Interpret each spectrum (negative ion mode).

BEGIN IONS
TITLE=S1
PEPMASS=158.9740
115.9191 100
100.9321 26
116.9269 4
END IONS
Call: Likely inorganic or metal-containing ion. tR 7.1 min. Collision energy 30.

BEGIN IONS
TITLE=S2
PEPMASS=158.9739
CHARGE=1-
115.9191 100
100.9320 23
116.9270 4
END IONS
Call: Likely inorganic or metal-containing ion. tR 7.1 min. Collision energy 30.

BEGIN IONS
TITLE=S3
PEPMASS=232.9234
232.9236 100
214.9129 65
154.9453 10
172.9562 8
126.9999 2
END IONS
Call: Likely inorganic or metal-containing ion. tR 7.1 min. Collision energy 30.

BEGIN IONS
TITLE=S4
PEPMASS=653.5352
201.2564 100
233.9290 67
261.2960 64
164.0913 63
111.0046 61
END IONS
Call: Best ion formula, uncertain: C39H73O7-. Much of the strong signal is not assigned to this ion. tR 7.1 min. Collision energy 30.

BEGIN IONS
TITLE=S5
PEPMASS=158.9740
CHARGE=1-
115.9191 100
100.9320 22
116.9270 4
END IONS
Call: Likely inorganic or metal-containing ion. tR 7.2 min. Collision energy 30.

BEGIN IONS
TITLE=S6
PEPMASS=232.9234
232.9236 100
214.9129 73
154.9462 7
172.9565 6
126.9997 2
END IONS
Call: Likely inorganic or metal-containing ion. tR 7.2 min. Collision energy 30.

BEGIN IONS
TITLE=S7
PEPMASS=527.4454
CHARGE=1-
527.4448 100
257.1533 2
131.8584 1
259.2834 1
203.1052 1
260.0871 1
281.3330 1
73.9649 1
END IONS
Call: Best ion formula, uncertain: C35H59O3-. This scan alone may not settle the call. tR 7.2 min. Collision energy 30.

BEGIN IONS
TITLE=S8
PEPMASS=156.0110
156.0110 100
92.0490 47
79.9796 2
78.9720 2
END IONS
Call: Ranked ion formulas (unconfirmed): C6H6NO2S- 0.59. If right, neutral C6H7NO2S, [M-H]-. tR 7.2 min. Collision energy 30.

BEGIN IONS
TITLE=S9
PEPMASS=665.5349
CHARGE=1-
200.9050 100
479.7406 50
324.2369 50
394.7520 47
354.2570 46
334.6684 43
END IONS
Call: Best ion formula, uncertain: C40H73O7-. Much of the strong signal is not assigned to this ion. tR 7.2 min. Collision energy 30.

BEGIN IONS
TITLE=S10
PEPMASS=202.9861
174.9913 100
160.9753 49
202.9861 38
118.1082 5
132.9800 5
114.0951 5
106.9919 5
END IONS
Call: Losses from the precursor: CO to 174.9913, C2H2O to 160.9753. Ranked ion formulas (unconfirmed): C3H9O6P2- 0.21; C6H4ClN2O4- 0.09. tR 7.2 min. Collision energy 30.

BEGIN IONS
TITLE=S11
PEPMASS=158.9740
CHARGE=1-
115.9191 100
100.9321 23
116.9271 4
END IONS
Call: Likely inorganic or metal-containing ion. tR 7.2 min. Collision energy 30.

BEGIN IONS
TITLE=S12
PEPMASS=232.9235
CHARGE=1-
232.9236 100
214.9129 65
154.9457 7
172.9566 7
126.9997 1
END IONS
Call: Likely inorganic or metal-containing ion. tR 7.2 min. Collision energy 30.

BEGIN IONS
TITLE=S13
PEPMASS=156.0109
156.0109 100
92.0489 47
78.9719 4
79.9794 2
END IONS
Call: Ranked ion formulas (unconfirmed): C6H6NO2S- 0.86. If right, neutral C6H7NO2S, [M-H]-. tR 7.2 min. Collision energy 30.

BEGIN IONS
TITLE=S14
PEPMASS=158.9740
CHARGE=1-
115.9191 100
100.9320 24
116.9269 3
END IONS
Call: Likely inorganic or metal-containing ion. tR 7.2 min. Collision energy 30.

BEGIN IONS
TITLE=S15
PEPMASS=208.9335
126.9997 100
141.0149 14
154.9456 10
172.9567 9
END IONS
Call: Probably not a sample metabolite as such: magnesium adduct ion, MgC3H2O7Cl-. tR 7.3 min. Collision energy 30.

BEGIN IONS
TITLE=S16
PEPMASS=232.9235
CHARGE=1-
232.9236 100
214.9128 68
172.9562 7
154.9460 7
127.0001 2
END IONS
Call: Likely inorganic or metal-containing ion. tR 7.3 min. Collision energy 30.

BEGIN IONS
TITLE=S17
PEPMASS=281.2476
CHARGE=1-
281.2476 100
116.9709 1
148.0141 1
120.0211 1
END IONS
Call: Best ion formula, uncertain: C18H33O2-. tR 7.3 min. Collision energy 30.

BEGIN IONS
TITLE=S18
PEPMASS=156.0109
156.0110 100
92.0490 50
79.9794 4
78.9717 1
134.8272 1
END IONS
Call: Ranked ion formulas (unconfirmed): C6H6NO2S- 0.63. If right, neutral C6H7NO2S, [M-H]-. tR 7.3 min. Collision energy 30.

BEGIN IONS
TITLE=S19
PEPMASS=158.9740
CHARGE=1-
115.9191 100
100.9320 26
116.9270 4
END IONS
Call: Likely inorganic or metal-containing ion. tR 7.3 min. Collision energy 30.

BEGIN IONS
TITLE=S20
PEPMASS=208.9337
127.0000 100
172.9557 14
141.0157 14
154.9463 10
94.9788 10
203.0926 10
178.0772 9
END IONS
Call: Probably not a sample metabolite as such: magnesium adduct ion, MgC3H2O7Cl-. tR 7.3 min. Collision energy 30.

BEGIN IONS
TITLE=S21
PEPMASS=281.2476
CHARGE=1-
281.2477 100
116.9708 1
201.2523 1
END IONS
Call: Best ion formula, uncertain: C18H33O2-. This scan alone may not settle the call. tR 7.3 min. Collision energy 30.

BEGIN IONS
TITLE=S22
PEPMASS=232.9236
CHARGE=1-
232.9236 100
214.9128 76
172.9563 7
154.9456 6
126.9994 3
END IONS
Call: Likely inorganic or metal-containing ion. tR 7.3 min. Collision energy 30.

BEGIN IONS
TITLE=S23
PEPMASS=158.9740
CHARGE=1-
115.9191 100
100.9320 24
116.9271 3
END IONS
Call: Likely inorganic or metal-containing ion. tR 7.3 min. Collision energy 30.

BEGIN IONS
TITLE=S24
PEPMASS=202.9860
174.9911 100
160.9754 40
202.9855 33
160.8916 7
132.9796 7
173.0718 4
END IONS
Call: Losses from the precursor: CO to 174.9911, C2H2O to 160.9754. Ranked ion formulas (unconfirmed): C6H4ClN2O4- 0.30. tR 7.3 min. Collision energy 30.

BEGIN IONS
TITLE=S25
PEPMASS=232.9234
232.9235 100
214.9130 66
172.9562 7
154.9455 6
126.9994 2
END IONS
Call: Likely inorganic or metal-containing ion. tR 7.4 min. Collision energy 30.

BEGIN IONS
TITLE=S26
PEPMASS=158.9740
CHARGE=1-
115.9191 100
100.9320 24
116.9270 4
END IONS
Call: Likely inorganic or metal-containing ion. tR 7.4 min. Collision energy 30.

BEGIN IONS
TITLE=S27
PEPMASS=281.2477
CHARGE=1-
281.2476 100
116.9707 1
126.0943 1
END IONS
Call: The ion is C18H33O2-. This scan alone may not settle the call. tR 7.4 min. Collision energy 30.

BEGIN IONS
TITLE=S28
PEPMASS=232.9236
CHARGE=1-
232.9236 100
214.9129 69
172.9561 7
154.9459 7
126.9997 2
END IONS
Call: Likely inorganic or metal-containing ion. tR 7.4 min. Collision energy 30.

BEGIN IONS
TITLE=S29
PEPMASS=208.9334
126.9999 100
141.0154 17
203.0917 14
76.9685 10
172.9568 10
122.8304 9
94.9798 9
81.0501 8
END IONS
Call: Probably not a sample metabolite as such: magnesium adduct ion, MgC3H2O7Cl-. tR 7.4 min. Collision energy 30.

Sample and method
Sample origin: Homo sapiens
Acquired on: Thermo Q Exactive Plus Orbitrap
Preparation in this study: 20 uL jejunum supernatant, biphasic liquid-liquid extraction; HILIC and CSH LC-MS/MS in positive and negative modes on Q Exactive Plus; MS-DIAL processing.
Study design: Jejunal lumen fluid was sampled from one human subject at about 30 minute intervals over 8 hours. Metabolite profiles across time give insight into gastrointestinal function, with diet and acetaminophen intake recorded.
Material: jejunum lumen supernatant
Method: CSH, negative mode
Time: time point 8
Sample: factor: Time point 8
Study: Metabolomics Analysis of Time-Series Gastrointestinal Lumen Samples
